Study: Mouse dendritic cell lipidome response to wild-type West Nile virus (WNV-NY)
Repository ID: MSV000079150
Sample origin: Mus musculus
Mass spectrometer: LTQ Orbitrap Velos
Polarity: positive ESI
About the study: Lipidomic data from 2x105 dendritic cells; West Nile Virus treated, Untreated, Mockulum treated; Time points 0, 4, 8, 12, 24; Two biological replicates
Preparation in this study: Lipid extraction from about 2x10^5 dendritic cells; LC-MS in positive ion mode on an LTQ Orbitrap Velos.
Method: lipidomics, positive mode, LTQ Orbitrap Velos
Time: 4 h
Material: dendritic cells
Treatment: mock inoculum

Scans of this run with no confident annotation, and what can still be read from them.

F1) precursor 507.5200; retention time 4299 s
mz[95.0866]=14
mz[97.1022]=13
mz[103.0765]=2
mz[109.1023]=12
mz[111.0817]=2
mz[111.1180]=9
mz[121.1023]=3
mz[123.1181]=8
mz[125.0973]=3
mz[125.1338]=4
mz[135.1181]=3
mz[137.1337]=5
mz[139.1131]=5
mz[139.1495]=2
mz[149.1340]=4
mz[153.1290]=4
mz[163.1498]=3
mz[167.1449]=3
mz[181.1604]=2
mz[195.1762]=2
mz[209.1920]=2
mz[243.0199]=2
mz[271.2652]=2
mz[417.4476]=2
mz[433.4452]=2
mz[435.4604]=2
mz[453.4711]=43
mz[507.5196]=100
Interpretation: Ion formula probably C34H67O2+.
Fragment ions: 95.0866 = C7H11+; 97.1022 = C7H13+; 103.0765 = C5H11O2+; 109.1023 = C8H13+; 111.1180 = C8H15+; 121.1023 = C9H13+; 123.1181 = C9H15+; 125.0973 = C8H13O+; 125.1338 = C9H17+; 135.1181 = C10H15+; 137.1337 = C10H17+; 139.1131 = C9H15O+; 149.1340 = C11H17+; 153.1290 = C10H17O+; 163.1498 = C12H19+; 167.1449 = C11H19O+; 181.1604 = C12H21O+; 195.1762 = C13H23O+; 209.1920 = C14H25O+; 417.4476 = C30H57+ loss of C4H10O2; 433.4452 = C30H57O+ loss of C4H10O; 435.4604 = C30H59O+ loss of C4H8O; 453.4711 = C30H61O2+ loss of C4H6; 507.5196 = C34H67O2+ precursor

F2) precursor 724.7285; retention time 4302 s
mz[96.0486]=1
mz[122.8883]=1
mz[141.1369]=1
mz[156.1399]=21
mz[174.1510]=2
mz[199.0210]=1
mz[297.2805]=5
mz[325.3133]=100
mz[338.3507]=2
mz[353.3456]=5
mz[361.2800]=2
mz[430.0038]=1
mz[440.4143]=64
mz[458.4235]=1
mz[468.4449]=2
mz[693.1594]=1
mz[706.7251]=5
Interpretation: Formula candidates: C46H94NO4+ (79% of fragment height).

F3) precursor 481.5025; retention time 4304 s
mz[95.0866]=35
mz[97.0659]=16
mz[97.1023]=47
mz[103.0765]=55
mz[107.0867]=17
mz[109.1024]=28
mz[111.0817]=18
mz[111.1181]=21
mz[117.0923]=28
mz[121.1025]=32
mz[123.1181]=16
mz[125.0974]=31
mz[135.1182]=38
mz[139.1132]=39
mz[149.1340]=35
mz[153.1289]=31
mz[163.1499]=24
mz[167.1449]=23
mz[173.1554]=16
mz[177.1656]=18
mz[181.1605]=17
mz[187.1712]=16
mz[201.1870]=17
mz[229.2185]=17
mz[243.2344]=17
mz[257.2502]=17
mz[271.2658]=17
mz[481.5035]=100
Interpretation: Tentatively Methyl hentriacontanoate, CCCCCCCCCCCCCCCCCCCCCCCCCCCCCCC(=O)OC or a related isomer (C32H64O2, [M+H]+). Class: Fatty Acyls.
Candidates for C32H64O2 [M+H]+, with the chance of each: Methyl hentriacontanoate, CCCCCCCCCCCCCCCCCCCCCCCCCCCCCCC(=O)OC 0.21; ethyl triacontanoate, CCCCCCCCCCCCCCCCCCCCCCCCCCCCCC(=O)OCC 0.05; hexyl hexacosanoate, CCCCCCCCCCCCCCCCCCCCCCCCCC(=O)OCCCCCC 0.04; none of these 0.70
Fragment ions: 95.0866 = C7H11+; 97.0659 = C6H9O+; 97.1023 = C7H13+; 103.0765 = C5H11O2+; 107.0867 = C8H11+; 109.1024 = C8H13+; 111.0817 = C7H11O+; 111.1181 = C8H15+; 117.0923 = C6H13O2+; 121.1025 = C9H13+; 123.1181 = C9H15+; 125.0974 = C8H13O+; 135.1182 = C10H15+; 139.1132 = C9H15O+; 149.1340 = C11H17+; 153.1289 = C10H17O+; 163.1499 = C12H19+; 167.1449 = C11H19O+; 173.1554 = C10H21O2+; 177.1656 = C13H21+; 181.1605 = C12H21O+; 187.1712 = C11H23O2+; 201.1870 = C12H25O2+; 229.2185 = C14H29O2+; 243.2344 = C15H31O2+; 257.2502 = C16H33O2+; 271.2658 = C17H35O2+; 481.5035 = C32H65O2+ precursor

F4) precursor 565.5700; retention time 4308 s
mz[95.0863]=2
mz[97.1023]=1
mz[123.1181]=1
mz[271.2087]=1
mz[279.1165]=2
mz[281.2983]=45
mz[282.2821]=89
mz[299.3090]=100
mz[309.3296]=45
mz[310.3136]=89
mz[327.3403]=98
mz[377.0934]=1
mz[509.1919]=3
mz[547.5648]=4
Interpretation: [M+H]+ of C36H72N2O2; probably N-[2-(hexadecanoylamino)ethyl]octadecanamide, CCCCCCCCCCCCCCCCCC(=O)NCCNC(=O)CCCCCCCCCCCCCCC or a near isomer.
Candidates for C36H72N2O2 [M+H]+, with the chance of each: N-[2-(hexadecanoylamino)ethyl]octadecanamide, CCCCCCCCCCCCCCCCCC(=O)NCCNC(=O)CCCCCCCCCCCCCCC 0.72; none of these 0.28
Fragment ions: 281.2983 = C18H37N2+; 282.2821 = C18H36NO+; 299.3090 = C18H39N2O+; 309.3296 = C20H41N2+; 310.3136 = C20H40NO+; 327.3403 = C20H43N2O+

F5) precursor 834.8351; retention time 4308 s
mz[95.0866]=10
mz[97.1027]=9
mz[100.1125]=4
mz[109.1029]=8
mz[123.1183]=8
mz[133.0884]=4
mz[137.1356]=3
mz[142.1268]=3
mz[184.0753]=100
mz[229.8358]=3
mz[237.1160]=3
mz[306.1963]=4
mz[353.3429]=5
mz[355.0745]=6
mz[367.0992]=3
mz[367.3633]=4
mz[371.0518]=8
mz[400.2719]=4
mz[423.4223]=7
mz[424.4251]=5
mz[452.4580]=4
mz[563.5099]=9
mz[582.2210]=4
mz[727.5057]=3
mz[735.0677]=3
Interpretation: Small ions: 123.1183 C9H15+, 109.1029 C8H13+, 97.1027 C7H13+, 95.0866 C7H11+.

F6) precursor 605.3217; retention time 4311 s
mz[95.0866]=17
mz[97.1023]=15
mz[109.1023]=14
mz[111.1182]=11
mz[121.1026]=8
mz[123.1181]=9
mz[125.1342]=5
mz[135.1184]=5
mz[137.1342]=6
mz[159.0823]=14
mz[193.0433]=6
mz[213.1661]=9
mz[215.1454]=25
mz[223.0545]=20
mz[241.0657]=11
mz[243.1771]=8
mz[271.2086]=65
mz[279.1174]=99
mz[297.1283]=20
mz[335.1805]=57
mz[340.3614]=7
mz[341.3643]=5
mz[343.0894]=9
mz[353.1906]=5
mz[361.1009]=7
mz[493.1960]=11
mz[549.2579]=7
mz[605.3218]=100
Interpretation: [M+H]+ of C33H50O6P2; probably Bis (2,4-di-tert-butylphenyl) pentaerythritol diphosphite, CC(C)(C)c1ccc(OP2OCC3(CO2)COP(Oc2ccc(C(C)(C)C)cc2C(C)(C)C)OC3)c(C(C)(C)C)c1 or a near isomer. Class: Benzene and substituted derivatives.
Candidates for C33H50O6P2 [M+H]+, with the chance of each: Bis (2,4-di-tert-butylphenyl) pentaerythritol diphosphite, CC(C)(C)c1ccc(OP2OCC3(CO2)COP(Oc2ccc(C(C)(C)C)cc2C(C)(C)C)OC3)c(C(C)(C)C)c1 0.37; none of these 0.63
Fragment ions: 95.0866 = C7H11+; 97.1023 = C7H13+; 109.1023 = C8H13+; 111.1182 = C8H15+; 121.1026 = C9H13+; 123.1181 = C9H15+; 125.1342 = C9H17+; 135.1184 = C10H15+; 137.1342 = C10H17+; 159.0823 = C11H11O+; 213.1661 = C16H21+; 215.1454 = C15H19O+; 223.0545 = C11H12O3P+; 243.1771 = C17H23O+; 271.2086 = C19H27O+; 279.1174 = C15H20O3P+; 343.0894 = C15H21O5P2+; 361.1009 = C15H23O6P2+; 493.1960 = C25H35O6P2+ loss of C8H16; 549.2579 = C29H43O6P2+ loss of C4H8; 605.3218 = C33H51O6P2+ precursor

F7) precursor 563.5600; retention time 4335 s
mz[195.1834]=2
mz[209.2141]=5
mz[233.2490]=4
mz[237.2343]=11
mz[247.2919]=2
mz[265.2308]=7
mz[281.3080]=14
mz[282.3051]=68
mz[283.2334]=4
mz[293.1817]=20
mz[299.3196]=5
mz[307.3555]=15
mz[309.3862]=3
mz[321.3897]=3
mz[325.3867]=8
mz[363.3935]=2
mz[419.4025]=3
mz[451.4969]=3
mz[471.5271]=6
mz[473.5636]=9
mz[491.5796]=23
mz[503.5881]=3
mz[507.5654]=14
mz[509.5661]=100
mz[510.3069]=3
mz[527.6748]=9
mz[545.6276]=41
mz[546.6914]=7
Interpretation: Ion formula probably C36H71N2O2+. This scan alone may not settle the call.

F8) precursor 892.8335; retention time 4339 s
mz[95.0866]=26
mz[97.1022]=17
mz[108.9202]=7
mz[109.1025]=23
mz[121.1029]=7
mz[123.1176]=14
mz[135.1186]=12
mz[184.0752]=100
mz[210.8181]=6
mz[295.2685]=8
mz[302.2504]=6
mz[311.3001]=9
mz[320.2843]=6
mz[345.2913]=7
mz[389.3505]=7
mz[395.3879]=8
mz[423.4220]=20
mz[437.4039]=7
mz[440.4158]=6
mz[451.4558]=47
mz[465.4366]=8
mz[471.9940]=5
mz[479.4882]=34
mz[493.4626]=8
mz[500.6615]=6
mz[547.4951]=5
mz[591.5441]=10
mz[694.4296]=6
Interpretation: Small ions: 135.1186 C10H15+, 123.1176 C9H15+, 121.1029 C9H13+, 109.1025 C8H13+, 97.1022 C7H13+, 95.0866 C7H11+.

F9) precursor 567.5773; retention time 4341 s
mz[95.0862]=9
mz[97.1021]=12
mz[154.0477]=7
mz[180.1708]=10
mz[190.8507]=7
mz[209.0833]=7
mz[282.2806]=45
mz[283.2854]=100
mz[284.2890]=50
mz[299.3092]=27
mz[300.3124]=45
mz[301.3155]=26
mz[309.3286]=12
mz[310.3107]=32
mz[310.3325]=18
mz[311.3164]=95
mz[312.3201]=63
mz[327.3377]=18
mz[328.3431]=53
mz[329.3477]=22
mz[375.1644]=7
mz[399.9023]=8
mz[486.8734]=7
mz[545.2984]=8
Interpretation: Ion formula probably C36H73N2O2+. The selected precursor is its M+2 isotope peak.

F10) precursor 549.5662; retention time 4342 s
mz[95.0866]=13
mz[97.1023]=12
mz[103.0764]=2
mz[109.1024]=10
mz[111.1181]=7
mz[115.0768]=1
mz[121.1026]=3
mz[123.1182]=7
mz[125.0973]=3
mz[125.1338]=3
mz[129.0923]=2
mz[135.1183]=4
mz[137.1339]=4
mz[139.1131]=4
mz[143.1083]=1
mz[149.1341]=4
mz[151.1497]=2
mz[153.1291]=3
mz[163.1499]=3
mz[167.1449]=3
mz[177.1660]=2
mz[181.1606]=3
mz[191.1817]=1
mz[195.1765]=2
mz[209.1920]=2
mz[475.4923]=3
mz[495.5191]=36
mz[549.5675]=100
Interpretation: Formula candidates: C37H73O2+ (100% of fragment height). Assuming C37H73O2+: peaks explained: 495.5191 C33H67O2+, 475.4923 C33H63O+, 209.1920 C14H25O+, 195.1765 C13H23O+, 181.1606 C12H21O+, 177.1660 C13H21+, 167.1449 C11H19O+, 163.1499 C12H19+, 153.1291 C10H17O+, 151.1497 C11H19+, 149.1341 C11H17+, 139.1131 C9H15O+, 137.1339 C10H17+, 135.1183 C10H15+, 129.0923 C7H13O2+, 125.1338 C9H17+, 125.0973 C8H13O+, 123.1182 C9H15+, 121.1026 C9H13+, 115.0768 C6H11O2+, 111.1181 C8H15+, 109.1024 C8H13+, 103.0764 C5H11O2+, 97.1023 C7H13+, 95.0866 C7H11+.

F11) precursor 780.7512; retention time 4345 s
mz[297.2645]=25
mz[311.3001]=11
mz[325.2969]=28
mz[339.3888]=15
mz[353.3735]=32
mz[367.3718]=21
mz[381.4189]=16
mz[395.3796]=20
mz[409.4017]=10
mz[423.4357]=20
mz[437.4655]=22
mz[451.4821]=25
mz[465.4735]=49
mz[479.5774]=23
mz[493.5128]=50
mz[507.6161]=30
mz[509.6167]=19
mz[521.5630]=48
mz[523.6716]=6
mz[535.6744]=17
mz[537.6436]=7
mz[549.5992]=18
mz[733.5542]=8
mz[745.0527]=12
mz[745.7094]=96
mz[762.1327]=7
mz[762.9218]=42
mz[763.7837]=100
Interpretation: Ion formula probably C49H98NO5+.

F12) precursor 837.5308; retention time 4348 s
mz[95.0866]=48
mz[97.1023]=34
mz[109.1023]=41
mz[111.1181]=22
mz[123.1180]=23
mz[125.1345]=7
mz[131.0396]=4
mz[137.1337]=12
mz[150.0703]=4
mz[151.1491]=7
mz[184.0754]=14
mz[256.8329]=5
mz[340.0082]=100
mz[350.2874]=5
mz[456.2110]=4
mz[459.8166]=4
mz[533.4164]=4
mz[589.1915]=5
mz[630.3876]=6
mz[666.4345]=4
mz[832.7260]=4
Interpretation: Small ions: 137.1337 C10H17+, 125.1345 C9H17+, 123.1180 C9H15+, 111.1181 C8H15+, 109.1023 C8H13+, 97.1023 C7H13+, 95.0866 C7H11+.

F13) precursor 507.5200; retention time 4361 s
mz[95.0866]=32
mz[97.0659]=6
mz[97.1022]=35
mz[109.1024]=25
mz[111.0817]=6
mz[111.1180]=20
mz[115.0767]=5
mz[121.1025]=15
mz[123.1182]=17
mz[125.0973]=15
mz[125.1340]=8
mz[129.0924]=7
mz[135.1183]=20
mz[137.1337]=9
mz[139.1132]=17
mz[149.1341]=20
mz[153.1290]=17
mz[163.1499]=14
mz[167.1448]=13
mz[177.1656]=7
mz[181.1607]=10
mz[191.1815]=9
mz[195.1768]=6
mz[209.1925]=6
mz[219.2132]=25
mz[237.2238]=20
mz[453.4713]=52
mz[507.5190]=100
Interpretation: Ion formula probably C34H67O2+.
Fragment ions: 95.0866 = C7H11+; 97.0659 = C6H9O+; 97.1022 = C7H13+; 109.1024 = C8H13+; 111.0817 = C7H11O+; 111.1180 = C8H15+; 115.0767 = C6H11O2+; 121.1025 = C9H13+; 123.1182 = C9H15+; 125.0973 = C8H13O+; 125.1340 = C9H17+; 129.0924 = C7H13O2+; 135.1183 = C10H15+; 137.1337 = C10H17+; 139.1132 = C9H15O+; 149.1341 = C11H17+; 153.1290 = C10H17O+; 163.1499 = C12H19+; 167.1448 = C11H19O+; 177.1656 = C13H21+; 181.1607 = C12H21O+; 191.1815 = C14H23+; 195.1768 = C13H23O+; 209.1925 = C14H25O+; 219.2132 = C16H27+; 237.2238 = C16H29O+; 453.4713 = C30H61O2+ loss of C4H6; 507.5190 = C34H67O2+ precursor

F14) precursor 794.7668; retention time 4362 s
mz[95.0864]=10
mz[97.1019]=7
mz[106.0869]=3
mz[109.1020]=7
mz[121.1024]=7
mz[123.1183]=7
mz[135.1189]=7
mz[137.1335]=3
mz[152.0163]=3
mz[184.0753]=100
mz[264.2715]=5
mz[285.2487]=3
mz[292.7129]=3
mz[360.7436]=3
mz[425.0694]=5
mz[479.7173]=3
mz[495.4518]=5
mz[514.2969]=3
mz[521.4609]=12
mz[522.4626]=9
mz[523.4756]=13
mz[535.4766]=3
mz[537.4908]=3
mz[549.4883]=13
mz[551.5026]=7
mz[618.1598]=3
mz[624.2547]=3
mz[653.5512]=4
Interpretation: Small ions: 135.1189 C10H15+, 123.1183 C9H15+, 121.1024 C9H13+, 109.1020 C8H13+, 97.1019 C7H13+, 95.0864 C7H11+.

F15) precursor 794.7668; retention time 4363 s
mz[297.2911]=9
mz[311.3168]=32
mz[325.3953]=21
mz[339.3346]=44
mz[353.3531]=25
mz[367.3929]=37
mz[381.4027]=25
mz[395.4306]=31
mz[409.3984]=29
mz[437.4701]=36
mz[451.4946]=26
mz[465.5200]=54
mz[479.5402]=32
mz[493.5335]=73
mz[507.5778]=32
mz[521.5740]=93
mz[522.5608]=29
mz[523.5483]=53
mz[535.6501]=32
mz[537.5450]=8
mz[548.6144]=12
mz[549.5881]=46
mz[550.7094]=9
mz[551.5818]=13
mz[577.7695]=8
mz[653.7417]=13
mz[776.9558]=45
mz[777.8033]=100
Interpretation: Ion formula probably C50H100NO5+.

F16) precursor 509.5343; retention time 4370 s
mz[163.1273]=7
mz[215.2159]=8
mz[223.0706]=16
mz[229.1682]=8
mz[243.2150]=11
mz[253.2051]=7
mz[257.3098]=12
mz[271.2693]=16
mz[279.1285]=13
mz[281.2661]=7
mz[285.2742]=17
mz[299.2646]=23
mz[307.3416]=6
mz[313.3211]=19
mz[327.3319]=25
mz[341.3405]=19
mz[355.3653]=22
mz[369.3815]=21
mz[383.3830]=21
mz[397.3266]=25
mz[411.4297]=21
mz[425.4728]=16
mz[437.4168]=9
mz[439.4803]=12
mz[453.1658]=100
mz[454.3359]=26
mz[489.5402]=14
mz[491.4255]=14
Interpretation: Ion formula probably C34H69O2+. Some main peaks are unassigned, so the spectrum may be mixed.

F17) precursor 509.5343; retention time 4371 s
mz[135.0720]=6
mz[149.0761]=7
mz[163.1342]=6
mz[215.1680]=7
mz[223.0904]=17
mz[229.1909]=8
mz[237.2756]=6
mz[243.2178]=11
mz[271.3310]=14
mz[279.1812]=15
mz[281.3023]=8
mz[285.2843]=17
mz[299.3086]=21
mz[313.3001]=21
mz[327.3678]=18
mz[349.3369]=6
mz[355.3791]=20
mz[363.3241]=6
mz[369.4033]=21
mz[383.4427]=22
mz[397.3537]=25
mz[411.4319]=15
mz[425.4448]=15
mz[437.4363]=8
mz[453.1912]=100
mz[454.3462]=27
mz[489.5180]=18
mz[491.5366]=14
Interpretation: Ion formula probably C34H69O2+. Some main peaks are unassigned, so the spectrum may be mixed.

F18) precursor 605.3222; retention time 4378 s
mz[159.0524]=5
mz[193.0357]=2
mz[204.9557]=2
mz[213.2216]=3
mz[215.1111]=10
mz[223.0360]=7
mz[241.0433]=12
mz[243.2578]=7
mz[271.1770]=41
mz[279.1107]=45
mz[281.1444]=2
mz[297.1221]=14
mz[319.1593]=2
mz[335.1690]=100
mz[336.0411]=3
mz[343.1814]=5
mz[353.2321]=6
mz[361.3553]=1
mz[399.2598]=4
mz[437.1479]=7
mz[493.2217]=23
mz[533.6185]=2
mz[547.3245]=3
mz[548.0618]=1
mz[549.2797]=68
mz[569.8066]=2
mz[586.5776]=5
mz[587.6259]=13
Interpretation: Likely Bis (2,4-di-tert-butylphenyl) pentaerythritol diphosphite, CC(C)(C)c1ccc(OP2OCC3(CO2)COP(Oc2ccc(C(C)(C)C)cc2C(C)(C)C)OC3)c(C(C)(C)C)c1 (C33H50O6P2, [M+H]+). Class: Benzene and substituted derivatives. This scan alone may not settle the call.
Candidates for C33H50O6P2 [M+H]+, with the chance of each: Bis (2,4-di-tert-butylphenyl) pentaerythritol diphosphite, CC(C)(C)c1ccc(OP2OCC3(CO2)COP(Oc2ccc(C(C)(C)C)cc2C(C)(C)C)OC3)c(C(C)(C)C)c1 0.73; none of these 0.27
Fragment ions: 335.1690 = C22H23O3+; 343.1814 = C14H33O5P2+

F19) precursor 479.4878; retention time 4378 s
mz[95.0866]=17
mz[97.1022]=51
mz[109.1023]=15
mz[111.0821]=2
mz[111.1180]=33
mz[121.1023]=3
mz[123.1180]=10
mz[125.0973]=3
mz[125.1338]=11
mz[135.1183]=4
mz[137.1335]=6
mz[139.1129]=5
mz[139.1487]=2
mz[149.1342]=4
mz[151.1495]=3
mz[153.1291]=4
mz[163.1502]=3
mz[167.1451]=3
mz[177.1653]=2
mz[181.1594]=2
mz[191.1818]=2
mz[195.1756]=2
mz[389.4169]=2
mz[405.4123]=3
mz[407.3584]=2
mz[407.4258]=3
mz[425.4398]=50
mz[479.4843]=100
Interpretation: Ion formula probably C32H63O2+.
Fragment ions: 95.0866 = C7H11+; 97.1022 = C7H13+; 109.1023 = C8H13+; 111.1180 = C8H15+; 121.1023 = C9H13+; 123.1180 = C9H15+; 125.0973 = C8H13O+; 125.1338 = C9H17+; 135.1183 = C10H15+; 137.1335 = C10H17+; 139.1129 = C9H15O+; 149.1342 = C11H17+; 151.1495 = C11H19+; 153.1291 = C10H17O+; 163.1502 = C12H19+; 167.1451 = C11H19O+; 389.4169 = C28H53+ loss of C4H10O2; 405.4123 = C28H53O+ loss of C4H10O; 425.4398 = C28H57O2+ loss of C4H6; 479.4843 = C32H63O2+ precursor
